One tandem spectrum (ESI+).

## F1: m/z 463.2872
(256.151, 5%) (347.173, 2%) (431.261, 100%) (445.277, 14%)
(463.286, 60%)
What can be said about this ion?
Mass differences fit H2O to 445.277, CH4O to 431.261. RT 10.7 min.

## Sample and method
Source given for the study: environmental samples
Mass spectrometer: Q Exactive
Preparation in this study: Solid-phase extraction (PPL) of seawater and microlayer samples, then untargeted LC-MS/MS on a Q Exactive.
Sample: extract: solid-phase extraction (PPL); material: filter; setting: seaspray mesocosm
Project: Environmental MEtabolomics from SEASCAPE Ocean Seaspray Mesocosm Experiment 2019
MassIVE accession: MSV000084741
